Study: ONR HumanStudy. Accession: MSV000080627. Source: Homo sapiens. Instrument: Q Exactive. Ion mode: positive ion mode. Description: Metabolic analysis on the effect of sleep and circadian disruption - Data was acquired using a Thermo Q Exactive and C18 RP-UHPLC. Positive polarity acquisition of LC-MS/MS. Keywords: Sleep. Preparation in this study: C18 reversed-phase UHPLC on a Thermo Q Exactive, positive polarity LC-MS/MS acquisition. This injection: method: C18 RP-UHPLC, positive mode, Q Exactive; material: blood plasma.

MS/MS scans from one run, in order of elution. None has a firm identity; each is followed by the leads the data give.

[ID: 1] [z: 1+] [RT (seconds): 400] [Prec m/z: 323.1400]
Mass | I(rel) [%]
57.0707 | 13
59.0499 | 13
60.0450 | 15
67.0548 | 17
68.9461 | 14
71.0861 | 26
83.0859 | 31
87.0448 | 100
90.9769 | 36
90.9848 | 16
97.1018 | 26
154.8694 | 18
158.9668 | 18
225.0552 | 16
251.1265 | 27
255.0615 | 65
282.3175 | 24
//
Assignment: Small ions: 97.1018 C7H13+, 87.0448 C4H7O2+, 83.0859 C6H11+, 71.0861 C5H11+, 67.0548 C5H7+, 60.0450 C2H6NO+, 59.0499 C3H7O+, 57.0707 C4H9+.

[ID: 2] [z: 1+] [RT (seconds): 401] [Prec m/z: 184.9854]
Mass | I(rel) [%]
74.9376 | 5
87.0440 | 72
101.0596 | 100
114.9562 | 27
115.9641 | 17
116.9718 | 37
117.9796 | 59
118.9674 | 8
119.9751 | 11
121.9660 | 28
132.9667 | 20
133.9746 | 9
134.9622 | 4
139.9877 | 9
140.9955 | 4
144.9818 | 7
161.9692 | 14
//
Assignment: Reads as inorganic or metal-containing ion. Estimated probability 0.80.

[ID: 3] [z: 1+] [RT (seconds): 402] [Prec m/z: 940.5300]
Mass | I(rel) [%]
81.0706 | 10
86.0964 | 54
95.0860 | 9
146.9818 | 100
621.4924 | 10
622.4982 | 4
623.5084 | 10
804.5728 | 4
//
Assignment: Small ions: 95.0860 C7H11+, 86.0964 C5H12N+, 81.0706 C6H9+. Possible markers: 86.0964 (leucine or isoleucine immonium).

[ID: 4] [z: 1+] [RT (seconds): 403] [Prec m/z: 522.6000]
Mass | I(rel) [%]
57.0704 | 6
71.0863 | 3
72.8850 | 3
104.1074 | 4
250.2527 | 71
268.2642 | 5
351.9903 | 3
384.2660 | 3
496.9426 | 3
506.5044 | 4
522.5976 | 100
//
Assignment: Ion formula probably C36H76N+. A better scan would help confirm this.

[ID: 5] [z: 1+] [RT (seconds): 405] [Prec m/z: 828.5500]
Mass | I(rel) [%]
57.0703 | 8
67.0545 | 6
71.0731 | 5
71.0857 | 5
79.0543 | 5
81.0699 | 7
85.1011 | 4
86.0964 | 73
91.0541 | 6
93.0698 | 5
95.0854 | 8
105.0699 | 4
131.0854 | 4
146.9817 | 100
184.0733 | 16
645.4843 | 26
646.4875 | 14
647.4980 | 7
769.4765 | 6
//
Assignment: Likely formula C46H80NO8P ([M+Na]+, ion C46H80NNaO8P+). Likely class: Glycerophospholipids. Estimated probability 0.83.
Fragment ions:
  57.0703 C4H9+
  67.0545 C5H7+
  71.0857 C5H11+
  79.0543 C6H7+
  81.0699 C6H9+
  85.1011 C6H13+
  86.0964 C5H12N+
  91.0541 C7H7+
  93.0698 C7H9+
  95.0854 C7H11+
  105.0699 C8H9+
  131.0854 C10H11+
  146.9817 C2H5NaO4P+
  769.4765 C43H71NaO8P+ (C3H9N lost)

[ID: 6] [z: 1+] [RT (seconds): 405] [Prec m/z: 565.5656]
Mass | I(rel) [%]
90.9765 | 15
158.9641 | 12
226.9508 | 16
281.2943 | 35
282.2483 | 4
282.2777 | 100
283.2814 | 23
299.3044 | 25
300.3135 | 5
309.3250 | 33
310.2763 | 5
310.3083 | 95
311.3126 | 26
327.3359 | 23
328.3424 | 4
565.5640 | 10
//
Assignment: Likely N-[2-(hexadecanoylamino)ethyl]octadecanamide, CCCCCCCCCCCCCCCCCC(=O)NCCNC(=O)CCCCCCCCCCCCCCC or a close isomer (C36H72N2O2, [M+H]+). Likely class: Fatty Acyls. Estimated probability 0.73.
Fragment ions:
  281.2943 C18H37N2+
  282.2777 C18H36NO+
  299.3044 C18H39N2O+
  309.3250 C20H41N2+
  310.3083 C20H40NO+
  327.3359 C20H43N2O+
  565.5640 precursor
Possible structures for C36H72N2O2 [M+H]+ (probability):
  N-[2-(hexadecanoylamino)ethyl]octadecanamide, CCCCCCCCCCCCCCCCCC(=O)NCCNC(=O)CCCCCCCCCCCCCCC 0.73
  something else 0.27

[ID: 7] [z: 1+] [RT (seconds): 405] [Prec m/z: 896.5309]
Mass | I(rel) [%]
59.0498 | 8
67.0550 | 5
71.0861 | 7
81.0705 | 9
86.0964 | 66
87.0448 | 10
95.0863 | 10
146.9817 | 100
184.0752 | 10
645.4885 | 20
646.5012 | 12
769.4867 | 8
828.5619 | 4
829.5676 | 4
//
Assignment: Small ions: 95.0863 C7H11+, 87.0448 C4H7O2+, 86.0964 C5H12N+, 81.0705 C6H9+, 71.0861 C5H11+, 59.0498 C3H7O+.

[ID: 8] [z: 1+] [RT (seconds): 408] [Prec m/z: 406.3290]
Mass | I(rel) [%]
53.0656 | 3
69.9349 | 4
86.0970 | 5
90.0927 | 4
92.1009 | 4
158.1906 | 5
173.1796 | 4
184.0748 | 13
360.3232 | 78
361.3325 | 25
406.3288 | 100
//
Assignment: Ion formula probably C25H44NO3+. A better scan would help confirm this.

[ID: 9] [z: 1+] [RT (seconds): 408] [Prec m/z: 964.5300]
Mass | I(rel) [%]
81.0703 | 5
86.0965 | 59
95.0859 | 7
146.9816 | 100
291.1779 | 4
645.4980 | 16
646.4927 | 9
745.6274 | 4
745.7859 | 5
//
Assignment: Small ions: 95.0859 C7H11+, 86.0965 C5H12N+, 81.0703 C6H9+. Possible markers: 86.0965 (leucine or isoleucine immonium).

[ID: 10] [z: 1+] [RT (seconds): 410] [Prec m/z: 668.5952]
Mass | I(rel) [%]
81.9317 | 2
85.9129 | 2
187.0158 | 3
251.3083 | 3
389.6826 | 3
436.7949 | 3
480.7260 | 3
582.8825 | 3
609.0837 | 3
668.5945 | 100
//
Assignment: The ion is C42H79NNaO3+. Another ion of the same compound would help confirm this.

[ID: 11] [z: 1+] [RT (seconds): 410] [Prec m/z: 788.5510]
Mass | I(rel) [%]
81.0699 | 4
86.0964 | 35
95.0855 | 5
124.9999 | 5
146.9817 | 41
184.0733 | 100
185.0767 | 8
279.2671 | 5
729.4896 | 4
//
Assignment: Ion formula probably C44H80NNaO7P+. Likely class: Glycerophospholipids. Estimated probability 0.89.
Fragment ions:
  81.0699 C6H9+
  86.0964 C5H12N+
  95.0855 C7H11+
  146.9817 C2H5NaO4P+

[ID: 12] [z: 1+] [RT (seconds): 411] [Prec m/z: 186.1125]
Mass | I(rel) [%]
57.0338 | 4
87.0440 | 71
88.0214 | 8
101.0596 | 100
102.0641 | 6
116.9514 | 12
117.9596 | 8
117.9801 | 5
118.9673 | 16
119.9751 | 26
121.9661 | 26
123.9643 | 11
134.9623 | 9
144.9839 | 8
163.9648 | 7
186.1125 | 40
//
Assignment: Ion formula probably C9H16NO3+. Estimated probability 0.63.
Fragment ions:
  57.0338 C3H5O+
  87.0440 C4H7O2+ (C5H9NO lost)
  101.0596 C5H9O2+ (C4H7NO lost)
  186.1125 precursor

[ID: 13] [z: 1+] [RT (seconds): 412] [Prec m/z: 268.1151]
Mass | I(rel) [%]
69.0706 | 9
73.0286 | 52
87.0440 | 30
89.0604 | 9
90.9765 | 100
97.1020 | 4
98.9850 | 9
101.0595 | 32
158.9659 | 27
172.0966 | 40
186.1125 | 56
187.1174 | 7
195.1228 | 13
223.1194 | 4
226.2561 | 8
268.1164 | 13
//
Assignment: Small ions: 89.0604 C4H9O2+, 87.0440 C4H7O2+, 73.0286 C3H5O2+, 69.0706 C5H9+.

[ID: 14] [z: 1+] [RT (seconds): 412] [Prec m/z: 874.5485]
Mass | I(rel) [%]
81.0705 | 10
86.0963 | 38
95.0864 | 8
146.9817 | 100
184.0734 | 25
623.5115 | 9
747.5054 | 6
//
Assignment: Small ions: 95.0864 C7H11+, 86.0963 C5H12N+, 81.0705 C6H9+.

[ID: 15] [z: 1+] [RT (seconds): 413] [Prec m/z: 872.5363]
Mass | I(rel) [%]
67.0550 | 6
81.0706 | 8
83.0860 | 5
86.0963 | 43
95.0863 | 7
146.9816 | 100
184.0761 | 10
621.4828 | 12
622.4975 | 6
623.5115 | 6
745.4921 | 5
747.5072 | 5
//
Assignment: Small ions: 95.0863 C7H11+, 86.0963 C5H12N+, 83.0860 C6H11+, 81.0706 C6H9+, 67.0550 C5H7+.
